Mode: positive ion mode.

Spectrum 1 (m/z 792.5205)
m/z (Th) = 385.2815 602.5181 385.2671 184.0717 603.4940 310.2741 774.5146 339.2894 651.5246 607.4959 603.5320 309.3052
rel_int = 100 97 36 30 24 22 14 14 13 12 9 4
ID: A weak lead: PS O-38:7, C44H74NO9P, [M+H]+. This scan alone may not settle the call. Estimated probability 0.54. Eluted at 326 s.
Assigned peaks: 607.4959 C37H67O6+; 603.5320 C39H71O4+; 339.2894 C21H39O3+; 310.2741 C19H36NO2+

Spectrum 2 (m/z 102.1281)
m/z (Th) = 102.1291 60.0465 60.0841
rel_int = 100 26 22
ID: Tentative composition C6H16N+. This scan alone may not settle the call. Eluted at 299 s.

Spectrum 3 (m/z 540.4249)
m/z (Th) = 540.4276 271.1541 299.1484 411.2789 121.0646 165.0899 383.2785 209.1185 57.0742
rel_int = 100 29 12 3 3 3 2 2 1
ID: Tentative composition C31H58NO6+. This spectrum alone may not be enough to confirm it. Estimated probability 0.54. Eluted at 248 s.
Assigned peaks: 540.4276 precursor; 383.2785 C22H39O5+; 299.1484 C15H23O6+; 271.1541 C14H23O5+; 209.1185 C12H17O3+; 121.0646 C8H9O+

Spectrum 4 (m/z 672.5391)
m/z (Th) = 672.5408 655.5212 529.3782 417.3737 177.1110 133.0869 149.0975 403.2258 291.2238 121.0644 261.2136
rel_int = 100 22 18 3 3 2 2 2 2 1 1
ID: Tentative composition C38H74NO8+. This spectrum alone may not be enough to confirm it. Eluted at 256 s.

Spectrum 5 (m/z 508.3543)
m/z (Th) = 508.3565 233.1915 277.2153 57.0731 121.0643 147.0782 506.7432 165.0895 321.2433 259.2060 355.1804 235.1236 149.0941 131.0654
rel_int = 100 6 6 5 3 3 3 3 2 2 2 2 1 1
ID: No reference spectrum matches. No confident formula. Eluted at 226 s.

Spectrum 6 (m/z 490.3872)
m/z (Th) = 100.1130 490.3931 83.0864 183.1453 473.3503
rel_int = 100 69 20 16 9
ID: Tentative composition C30H52NO4+. Estimated probability 0.72. Eluted at 236 s.
Assigned peaks: 490.3931 precursor; 100.1130 C6H14N+; 83.0864 C6H11+

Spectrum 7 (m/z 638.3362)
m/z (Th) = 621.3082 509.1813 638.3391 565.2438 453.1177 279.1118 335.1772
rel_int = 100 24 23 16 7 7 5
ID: Tentative composition C33H54NO7P2+. Estimated probability 0.59. Eluted at 284 s.
Assigned peaks: 638.3391 precursor; 621.3082 C33H51O7P2+ (NH3 lost); 279.1118 C8H25O6P2+
Structure candidates for C33H50O7P2 [M+NH4]+, most likely first: CC(C)(C)c1ccc(OP2OCC3(CO2)COP(=O)(Oc2ccc(C(C)(C)C)cc2C(C)(C)C)OC3)c(C(C)(C)C)c1, p=39%; not listed, p=61%

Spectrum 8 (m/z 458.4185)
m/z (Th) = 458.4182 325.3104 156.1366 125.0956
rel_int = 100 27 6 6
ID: Tentative composition C27H56NO4+. This scan alone may not settle the call. Estimated probability 0.78. Eluted at 302 s.
Assigned peaks: 458.4182 precursor; 325.3104 C21H41O2+; 125.0956 C8H13O+

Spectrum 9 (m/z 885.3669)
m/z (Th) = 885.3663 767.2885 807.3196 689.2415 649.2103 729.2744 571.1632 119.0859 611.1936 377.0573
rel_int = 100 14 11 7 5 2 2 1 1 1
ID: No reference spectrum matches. No confident formula. Losses from the precursor: C6H6 to 807.3196. By mass alone: 119.0859 C9H11+. Eluted at 242 s.

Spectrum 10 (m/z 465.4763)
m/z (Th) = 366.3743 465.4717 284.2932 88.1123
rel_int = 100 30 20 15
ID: Tentative composition C30H61N2O+. Estimated probability 0.89. Eluted at 307 s.
Assigned peaks: 366.3743 C24H48NO+ (C6H13N lost); 284.2932 C18H38NO+; 88.1123 C5H14N+

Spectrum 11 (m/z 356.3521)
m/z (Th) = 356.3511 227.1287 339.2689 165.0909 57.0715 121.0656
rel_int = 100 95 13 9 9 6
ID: Ion formula C22H46NO2+; adduct and structure open. This scan alone may not settle the call. Eluted at 305 s.

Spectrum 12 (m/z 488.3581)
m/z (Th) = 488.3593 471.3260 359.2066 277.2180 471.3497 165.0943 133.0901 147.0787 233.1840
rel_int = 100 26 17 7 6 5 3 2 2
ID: Tentative composition C26H50NO7+. This spectrum alone may not be enough to confirm it. Eluted at 290 s.

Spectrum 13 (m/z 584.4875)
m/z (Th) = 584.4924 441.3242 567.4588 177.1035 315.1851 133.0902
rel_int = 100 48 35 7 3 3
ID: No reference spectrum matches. Candidate ion formulas, none certain: C34H66NO6+, score 0.90. Top candidate: [M+NH4]+ of C34H62O6. If C34H66NO6+: peaks explained: 567.4588 C34H63O6+, 441.3242 C25H45O6+. Eluted at 269 s.

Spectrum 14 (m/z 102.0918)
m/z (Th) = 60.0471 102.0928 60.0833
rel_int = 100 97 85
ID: Tentative composition C5H12NO+. Eluted at 310 s.

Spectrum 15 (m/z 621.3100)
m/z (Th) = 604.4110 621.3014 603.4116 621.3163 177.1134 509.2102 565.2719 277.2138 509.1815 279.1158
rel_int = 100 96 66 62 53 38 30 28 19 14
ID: Ion formula C33H51O7P2+; adduct and structure open. This scan alone may not settle the call. Eluted at 287 s.

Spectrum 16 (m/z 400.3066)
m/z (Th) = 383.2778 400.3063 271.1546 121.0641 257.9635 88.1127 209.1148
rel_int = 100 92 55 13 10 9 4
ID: [M+NH4]+ of C22H38O5; a weak lead is Triton X-45(n=4), CC(C)(C)CC(C)(C)c1ccc(OCCOCCOCCOCCO)cc1 or something close to it. Class: Benzene and substituted derivatives. Estimated probability 0.51. Eluted at 297 s.
Assigned peaks: 400.3063 precursor; 383.2778 C22H39O5+ (NH3 lost); 271.1546 C14H23O5+; 121.0641 C8H9O+
Structure candidates for C22H38O5 [M+NH4]+, most likely first: Triton X-45(n=4), CC(C)(C)CC(C)(C)c1ccc(OCCOCCOCCOCCO)cc1, p=38%; not listed, p=62%

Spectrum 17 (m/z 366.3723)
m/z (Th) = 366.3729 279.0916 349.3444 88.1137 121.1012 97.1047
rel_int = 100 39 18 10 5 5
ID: Tentative composition C24H48NO+. Eluted at 322 s.

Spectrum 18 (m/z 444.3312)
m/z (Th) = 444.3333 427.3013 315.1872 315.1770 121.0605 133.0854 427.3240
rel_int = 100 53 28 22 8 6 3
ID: Ion formula C24H46NO6+; adduct and structure open. This scan alone may not settle the call. Eluted at 292 s.

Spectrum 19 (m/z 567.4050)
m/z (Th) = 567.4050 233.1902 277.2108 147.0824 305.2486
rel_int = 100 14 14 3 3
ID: Tentative composition C36H55O5+. This scan alone may not settle the call. Estimated probability 0.81. Eluted at 234 s.
Assigned peaks: 567.4050 precursor; 305.2486 C20H33O2+; 233.1902 C16H25O+

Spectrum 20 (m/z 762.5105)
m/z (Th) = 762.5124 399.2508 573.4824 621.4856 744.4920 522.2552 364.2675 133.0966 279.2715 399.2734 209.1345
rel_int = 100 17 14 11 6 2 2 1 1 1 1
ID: Probably PE 38:7, C43H72NO8P, as [M+H]+. Estimated probability 0.83. Eluted at 291 s.
Assigned peaks: 762.5124 precursor; 744.4920 C43H71NO7P+ (H2O lost)

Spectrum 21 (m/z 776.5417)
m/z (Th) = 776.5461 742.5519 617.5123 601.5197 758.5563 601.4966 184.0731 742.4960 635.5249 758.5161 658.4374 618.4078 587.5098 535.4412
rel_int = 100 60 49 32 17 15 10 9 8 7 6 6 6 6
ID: Tentative composition C41H79NO10P+. Class: Glycerophospholipids. Estimated probability 0.63. Eluted at 311 s.
Assigned peaks: 776.5461 precursor; 658.4374 C39H63O6P+•; 635.5249 C39H71O6+; 617.5123 C39H69O5+; 601.5197 C39H69O4+; 601.4966 C35H70O5P+; 184.0731 C5H15NO4P+

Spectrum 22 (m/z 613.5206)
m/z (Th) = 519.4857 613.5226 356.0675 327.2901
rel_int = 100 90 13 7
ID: Tentative composition C40H69O4+. This scan alone may not settle the call. Eluted at 331 s.

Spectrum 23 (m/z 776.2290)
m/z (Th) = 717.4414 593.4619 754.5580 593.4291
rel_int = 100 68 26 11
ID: Likely siloxane background ion. This scan alone may not settle the call. Estimated probability 0.93. Eluted at 334 s.

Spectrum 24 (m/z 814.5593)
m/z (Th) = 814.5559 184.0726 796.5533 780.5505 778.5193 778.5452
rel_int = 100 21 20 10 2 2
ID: Tentative composition C44H81NO10P+. Class: Glycerophospholipids. Estimated probability 0.83. Eluted at 306 s.
Assigned peaks: 814.5559 precursor; 796.5533 C44H79NO9P+ (H2O lost); 184.0726 C5H15NO4P+

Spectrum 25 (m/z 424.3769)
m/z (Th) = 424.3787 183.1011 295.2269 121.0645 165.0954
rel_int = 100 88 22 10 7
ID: Tentative composition C26H50NO3+. Estimated probability 0.66. Eluted at 238 s.
Assigned peaks: 424.3787 precursor; 295.2269 C18H31O3+; 183.1011 C10H15O3+; 121.0645 C8H9O+

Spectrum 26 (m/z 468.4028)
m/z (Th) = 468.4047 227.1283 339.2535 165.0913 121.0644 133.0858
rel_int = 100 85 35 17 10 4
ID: Tentative composition C28H54NO4+. Class: Benzene and substituted derivatives. Estimated probability 0.81. Eluted at 231 s.
Assigned peaks: 468.4047 precursor; 339.2535 C20H35O4+; 227.1283 C12H19O4+; 165.0913 C10H13O2+; 121.0644 C8H9O+

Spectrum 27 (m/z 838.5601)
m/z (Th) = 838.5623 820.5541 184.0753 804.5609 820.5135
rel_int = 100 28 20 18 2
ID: A weak lead: PC 38:6;O2, C46H80NO10P, [M+H]+. Estimated probability 0.62. Eluted at 314 s.
Assigned peaks: 838.5623 precursor; 820.5541 C46H79NO9P+ (H2O lost); 184.0753 C12H10NO+

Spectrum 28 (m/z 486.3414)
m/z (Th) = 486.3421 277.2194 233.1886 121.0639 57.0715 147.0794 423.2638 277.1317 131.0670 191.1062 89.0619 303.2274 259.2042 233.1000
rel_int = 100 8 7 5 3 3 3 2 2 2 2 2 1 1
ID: Ion formula C26H48NO7+; adduct and structure open. This scan alone may not settle the call. Eluted at 233 s.

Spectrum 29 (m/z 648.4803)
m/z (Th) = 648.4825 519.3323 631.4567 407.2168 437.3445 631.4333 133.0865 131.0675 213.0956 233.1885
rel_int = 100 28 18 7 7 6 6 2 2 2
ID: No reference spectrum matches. No confident formula. Losses from the precursor: NH3 to 631.4567. By mass alone: 133.0865 C6H13O3+. Often a marker: 133.0865 (polyethylene glycol unit); isomers are possible. Eluted at 248 s.

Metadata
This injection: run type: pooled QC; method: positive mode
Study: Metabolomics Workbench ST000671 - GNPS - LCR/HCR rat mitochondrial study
